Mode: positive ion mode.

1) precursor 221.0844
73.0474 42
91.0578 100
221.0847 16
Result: Likely metal adduct ion. Confidence 0.97. tR 3.2 min.

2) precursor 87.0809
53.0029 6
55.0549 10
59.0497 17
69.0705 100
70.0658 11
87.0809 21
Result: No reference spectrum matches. Formula: undetermined. Precursor loses H2O to 69.0705, C2H4 to 59.0497. Small ions: 69.0705 C5H9+, 59.0497 C3H7O+. tR 3.2 min.

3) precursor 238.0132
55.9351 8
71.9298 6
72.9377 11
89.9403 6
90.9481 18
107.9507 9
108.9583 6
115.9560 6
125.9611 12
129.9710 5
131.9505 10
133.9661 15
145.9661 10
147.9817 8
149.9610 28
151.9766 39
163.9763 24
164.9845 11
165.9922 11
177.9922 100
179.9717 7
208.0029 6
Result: Likely inorganic or metal-containing ion. Confidence 0.80. tR 3.2 min.

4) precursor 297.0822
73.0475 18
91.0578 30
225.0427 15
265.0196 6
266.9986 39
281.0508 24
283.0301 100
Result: Likely iron adduct ion: FeC10H25O4S+. Confidence 0.68. tR 3.2 min.

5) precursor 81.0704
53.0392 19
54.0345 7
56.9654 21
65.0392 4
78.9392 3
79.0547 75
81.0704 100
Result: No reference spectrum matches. Formula: undetermined. Precursor loses C2H4 to 53.0392. Small ions: 79.0547 C6H7+, 65.0392 C5H5+. tR 3.2 min.

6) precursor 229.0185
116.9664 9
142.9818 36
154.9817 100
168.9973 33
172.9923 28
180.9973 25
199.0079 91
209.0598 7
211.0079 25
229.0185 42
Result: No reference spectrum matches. Formula: undetermined. Precursor loses H2O to 211.0079, CH2O to 199.0079, C2H4O2 to 168.9973. tR 3.2 min.

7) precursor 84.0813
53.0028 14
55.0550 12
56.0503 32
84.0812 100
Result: Ion formula probably C5H10N+. Confidence 0.88. tR 3.2 min.
Peaks:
- 55.0550 C4H7+
- 56.0503 C3H6N+
- 84.0812 C5H10N+ precursor
Chance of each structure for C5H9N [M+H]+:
- 2-methyl-1-azabicyclo[1.1.1]pentane, CC1C2CN1C2 (10%)
- 1,2,3,6-Tetrahydropyridine, C1=CCNCC1 (7%)
- 2-Methylbutyronitrile, CCC(C)C#N (5%)
- not listed (78%)

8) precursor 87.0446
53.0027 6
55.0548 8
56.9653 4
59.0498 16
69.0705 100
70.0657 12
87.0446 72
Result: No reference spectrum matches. Formula: undetermined. Precursor loses CO to 59.0498. Small ions: 55.0548 C4H7+. tR 3.2 min.

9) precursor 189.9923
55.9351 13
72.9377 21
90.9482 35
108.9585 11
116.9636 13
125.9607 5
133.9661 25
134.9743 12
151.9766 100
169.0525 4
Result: Likely inorganic or metal-containing ion. Confidence 0.80. tR 3.2 min.

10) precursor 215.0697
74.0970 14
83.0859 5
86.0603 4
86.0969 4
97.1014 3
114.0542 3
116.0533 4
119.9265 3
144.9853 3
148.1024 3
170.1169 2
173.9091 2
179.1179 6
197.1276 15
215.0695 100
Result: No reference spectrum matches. Formula: undetermined. Small ions: 86.0969 C5H12N+, 86.0603 C4H8NO+, 74.0970 C4H12N+. Often a marker: 86.0969 (leucine or isoleucine immonium); isomers are possible. tR 3.2 min.

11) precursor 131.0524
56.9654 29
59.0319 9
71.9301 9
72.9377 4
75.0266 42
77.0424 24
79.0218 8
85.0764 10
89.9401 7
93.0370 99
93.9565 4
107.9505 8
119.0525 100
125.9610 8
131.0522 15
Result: Ion formula probably C6H11OS+. Confidence 0.87. tR 3.2 min.
Peaks:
- 75.0266 C3H7S+
- 77.0424 C3H9S+
- 79.0218 C2H7OS+
- 93.0370 C3H9OS+
- 131.0522 C6H11OS+ precursor

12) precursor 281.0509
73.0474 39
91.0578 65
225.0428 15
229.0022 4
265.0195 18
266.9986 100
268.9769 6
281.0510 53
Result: Likely siloxane background ion. Confidence 0.95. tR 3.2 min.

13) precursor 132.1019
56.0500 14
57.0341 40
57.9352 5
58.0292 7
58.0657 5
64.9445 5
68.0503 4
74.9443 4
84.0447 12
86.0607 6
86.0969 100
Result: [M+H]+ of C6H13NO2; probably Leucine, CC(C)CC(N)C(=O)O or a near isomer. Confidence 0.76. tR 3.3 min.
Peaks:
- 56.0500 C3H6N+
- 57.0341 C3H5O+
- 58.0292 C2H4NO+
- 58.0657 C3H8N+
- 68.0503 C4H6N+
- 84.0447 C4H6NO+
- 86.0607 C4H8NO+
- 86.0969 C5H12N+
Chance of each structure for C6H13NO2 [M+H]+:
- Leucine, CC(C)CC(N)C(=O)O (40%)
- not listed (60%)

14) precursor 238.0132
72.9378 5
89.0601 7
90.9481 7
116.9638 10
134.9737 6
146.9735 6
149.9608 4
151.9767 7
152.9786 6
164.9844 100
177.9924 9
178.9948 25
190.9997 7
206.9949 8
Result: Likely inorganic or metal-containing ion. Confidence 0.80. tR 3.3 min.

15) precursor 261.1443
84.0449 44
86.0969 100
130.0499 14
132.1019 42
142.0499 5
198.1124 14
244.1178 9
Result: [M+H]+ of C11H20N2O5; a weak lead is 2-[[(4S)-4-amino-4-carboxybutanoyl]amino]hexanoic acid, CCCCC(NC(=O)CCC(N)C(=O)O)C(=O)O or something close to it. Confidence 0.51. tR 3.3 min.
Peaks:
- 84.0449 C4H6NO+
- 86.0969 C5H12N+
- 130.0499 C5H8NO3+
- 132.1019 C6H14NO2+
- 142.0499 C6H8NO3+
- 198.1124 C10H16NO3+
- 244.1178 C11H18NO5+
Chance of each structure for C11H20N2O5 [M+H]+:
- gamma-Glutamylleucine, CC(C)CC(NC(=O)CCC(N)C(=O)O)C(=O)O (30%)
- gamma-Glu-Ile, CCC(C)C(NC(=O)CCC(N)C(=O)O)C(=O)O (15%)
- 2-[[(4S)-4-amino-4-carboxybutanoyl]amino]hexanoic acid, CCCCC(NC(=O)CCC(N)C(=O)O)C(=O)O (8%)
- not listed (47%)

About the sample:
Species: Synechococcus elongatus
Mass spectrometer: Q Exactive HF
Preparation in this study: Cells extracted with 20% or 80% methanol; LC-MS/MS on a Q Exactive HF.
Run details: genotype: cutA deletion; strain: PCC 7942; extract: 20% methanol
Project: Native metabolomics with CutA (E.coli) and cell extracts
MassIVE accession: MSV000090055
